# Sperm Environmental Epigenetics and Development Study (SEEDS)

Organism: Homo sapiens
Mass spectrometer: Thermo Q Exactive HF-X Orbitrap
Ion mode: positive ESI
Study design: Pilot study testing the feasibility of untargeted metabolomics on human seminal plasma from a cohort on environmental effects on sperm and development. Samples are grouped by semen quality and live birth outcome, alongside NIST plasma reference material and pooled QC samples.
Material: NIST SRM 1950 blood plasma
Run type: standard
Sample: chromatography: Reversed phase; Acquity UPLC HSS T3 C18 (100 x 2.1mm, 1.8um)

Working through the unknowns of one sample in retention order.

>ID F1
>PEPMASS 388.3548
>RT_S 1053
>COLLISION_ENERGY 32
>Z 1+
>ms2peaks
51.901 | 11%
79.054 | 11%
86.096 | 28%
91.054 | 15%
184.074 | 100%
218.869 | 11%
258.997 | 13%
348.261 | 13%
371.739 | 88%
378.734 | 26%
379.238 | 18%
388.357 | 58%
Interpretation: Low-mass fragments fit 91.054 C7H7+, 86.096 C5H12N+. No formula scored well. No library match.

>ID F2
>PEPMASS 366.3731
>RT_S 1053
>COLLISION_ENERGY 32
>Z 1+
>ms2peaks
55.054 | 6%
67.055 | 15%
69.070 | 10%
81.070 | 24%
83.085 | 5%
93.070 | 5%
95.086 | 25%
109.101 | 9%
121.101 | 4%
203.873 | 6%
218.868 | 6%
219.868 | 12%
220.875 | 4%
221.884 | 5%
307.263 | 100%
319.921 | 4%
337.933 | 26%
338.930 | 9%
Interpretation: The ion is C24H48NO+. This scan alone may not settle the call. The spectrum may be mixed.

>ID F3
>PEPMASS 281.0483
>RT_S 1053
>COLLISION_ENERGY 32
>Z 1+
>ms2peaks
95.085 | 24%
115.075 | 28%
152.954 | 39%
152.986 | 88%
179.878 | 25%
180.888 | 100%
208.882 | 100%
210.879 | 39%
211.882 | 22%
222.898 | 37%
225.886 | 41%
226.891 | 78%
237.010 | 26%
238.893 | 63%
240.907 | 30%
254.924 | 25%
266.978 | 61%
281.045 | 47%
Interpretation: Reads as inorganic or metal-containing ion.

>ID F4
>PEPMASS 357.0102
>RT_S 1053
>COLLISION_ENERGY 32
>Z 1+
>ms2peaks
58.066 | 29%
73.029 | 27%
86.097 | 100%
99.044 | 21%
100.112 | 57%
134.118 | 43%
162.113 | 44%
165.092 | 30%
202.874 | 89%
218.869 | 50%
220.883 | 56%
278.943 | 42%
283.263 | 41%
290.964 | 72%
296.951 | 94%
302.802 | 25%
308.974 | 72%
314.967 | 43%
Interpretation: Reads as inorganic or metal-containing ion.

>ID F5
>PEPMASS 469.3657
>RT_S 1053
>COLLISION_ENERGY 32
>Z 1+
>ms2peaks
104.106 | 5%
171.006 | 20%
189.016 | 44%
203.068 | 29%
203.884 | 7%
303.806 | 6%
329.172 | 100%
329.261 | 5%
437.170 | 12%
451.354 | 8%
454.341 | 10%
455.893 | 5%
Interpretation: The ion is C29H50NaO3+. This ion alone may not settle the call. The spectrum may be mixed.

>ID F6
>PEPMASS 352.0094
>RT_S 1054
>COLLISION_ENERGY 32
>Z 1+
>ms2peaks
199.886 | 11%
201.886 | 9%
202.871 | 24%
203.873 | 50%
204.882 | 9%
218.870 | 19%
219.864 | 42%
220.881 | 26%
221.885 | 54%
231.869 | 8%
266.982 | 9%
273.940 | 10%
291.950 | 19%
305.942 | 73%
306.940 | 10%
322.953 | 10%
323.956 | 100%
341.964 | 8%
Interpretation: Reads as inorganic or metal-containing ion.

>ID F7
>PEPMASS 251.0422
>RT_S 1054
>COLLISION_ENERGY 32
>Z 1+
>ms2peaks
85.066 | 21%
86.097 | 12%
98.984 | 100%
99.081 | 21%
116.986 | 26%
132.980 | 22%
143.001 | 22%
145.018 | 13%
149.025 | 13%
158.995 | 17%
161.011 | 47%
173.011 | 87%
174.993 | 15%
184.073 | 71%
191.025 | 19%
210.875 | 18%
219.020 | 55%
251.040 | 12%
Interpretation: Low-mass fragments fit 99.081 C6H11O+, 86.097 C5H12N+. No formula scored well. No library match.

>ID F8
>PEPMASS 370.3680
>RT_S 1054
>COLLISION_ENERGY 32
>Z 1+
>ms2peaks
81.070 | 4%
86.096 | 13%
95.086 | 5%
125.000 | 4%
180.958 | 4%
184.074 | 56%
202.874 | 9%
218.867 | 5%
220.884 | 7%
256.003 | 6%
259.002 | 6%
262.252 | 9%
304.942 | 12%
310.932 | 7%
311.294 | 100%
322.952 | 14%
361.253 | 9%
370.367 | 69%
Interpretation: Precursor loses C3H9N to 311.294. Low-mass fragments fit 86.096 C5H12N+. No formula scored well. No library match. The spectrum may be mixed.

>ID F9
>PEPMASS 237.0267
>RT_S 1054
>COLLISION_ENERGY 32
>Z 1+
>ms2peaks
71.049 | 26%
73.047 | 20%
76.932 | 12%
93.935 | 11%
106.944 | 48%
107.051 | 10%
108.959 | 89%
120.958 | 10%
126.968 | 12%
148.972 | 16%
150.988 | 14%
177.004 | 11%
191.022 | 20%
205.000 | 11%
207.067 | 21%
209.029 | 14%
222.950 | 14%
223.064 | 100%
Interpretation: Low-mass fragments fit 71.049 C4H7O+. No formula scored well. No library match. The spectrum may be mixed.

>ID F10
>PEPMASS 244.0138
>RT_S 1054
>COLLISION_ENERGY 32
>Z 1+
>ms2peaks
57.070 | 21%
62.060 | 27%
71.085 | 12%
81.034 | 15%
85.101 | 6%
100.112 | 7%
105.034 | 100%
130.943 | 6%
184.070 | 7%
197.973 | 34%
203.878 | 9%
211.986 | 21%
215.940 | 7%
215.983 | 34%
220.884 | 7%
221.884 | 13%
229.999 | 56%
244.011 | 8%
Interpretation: Precursor loses C2H4 to 215.983, C2H6O to 197.973. Low-mass fragments fit 81.034 C5H5O+, 62.060 C2H8NO+. No formula scored well. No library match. The spectrum may be mixed.

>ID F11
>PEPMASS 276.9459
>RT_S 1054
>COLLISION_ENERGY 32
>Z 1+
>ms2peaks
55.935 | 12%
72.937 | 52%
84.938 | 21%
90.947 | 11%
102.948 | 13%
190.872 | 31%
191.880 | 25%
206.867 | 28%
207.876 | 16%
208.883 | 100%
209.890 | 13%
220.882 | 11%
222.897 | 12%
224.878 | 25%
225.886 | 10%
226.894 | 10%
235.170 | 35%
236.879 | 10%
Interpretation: Reads as inorganic or metal-containing ion.

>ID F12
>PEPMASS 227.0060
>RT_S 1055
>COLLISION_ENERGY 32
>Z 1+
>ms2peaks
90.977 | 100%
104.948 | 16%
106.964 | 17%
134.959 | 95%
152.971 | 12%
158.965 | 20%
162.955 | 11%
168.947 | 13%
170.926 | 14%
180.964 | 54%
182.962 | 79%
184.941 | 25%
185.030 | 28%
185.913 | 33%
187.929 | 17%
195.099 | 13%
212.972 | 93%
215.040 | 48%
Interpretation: Reads as inorganic or metal-containing ion. The spectrum may be mixed.

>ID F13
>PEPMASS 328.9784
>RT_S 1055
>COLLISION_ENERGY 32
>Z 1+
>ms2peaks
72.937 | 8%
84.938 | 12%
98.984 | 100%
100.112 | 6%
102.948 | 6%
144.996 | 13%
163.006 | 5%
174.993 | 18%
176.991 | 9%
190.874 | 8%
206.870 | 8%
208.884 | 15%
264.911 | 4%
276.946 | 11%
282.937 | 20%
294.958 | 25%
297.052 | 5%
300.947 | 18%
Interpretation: Reads as inorganic or metal-containing ion.

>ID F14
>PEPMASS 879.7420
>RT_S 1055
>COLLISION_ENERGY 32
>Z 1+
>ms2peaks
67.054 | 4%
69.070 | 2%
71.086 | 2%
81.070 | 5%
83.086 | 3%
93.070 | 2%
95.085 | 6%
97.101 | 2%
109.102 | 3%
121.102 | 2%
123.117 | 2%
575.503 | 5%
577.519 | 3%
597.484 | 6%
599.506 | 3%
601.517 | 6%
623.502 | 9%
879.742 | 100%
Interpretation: Low-mass fragments fit 123.117 C9H15+, 121.102 C9H13+, 109.102 C8H13+, 97.101 C7H13+, 95.085 C7H11+, 93.070 C7H9+, 83.086 C6H11+, 81.070 C6H9+, 71.086 C5H11+, 69.070 C5H9+, 67.054 C5H7+. No formula scored well. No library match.

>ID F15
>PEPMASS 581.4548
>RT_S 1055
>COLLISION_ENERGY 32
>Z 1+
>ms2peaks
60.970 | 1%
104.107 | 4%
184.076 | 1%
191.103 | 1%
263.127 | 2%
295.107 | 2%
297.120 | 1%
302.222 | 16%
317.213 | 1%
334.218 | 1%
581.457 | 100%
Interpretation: Tentative composition C36H62NaO4+. This ion alone may not settle the call.
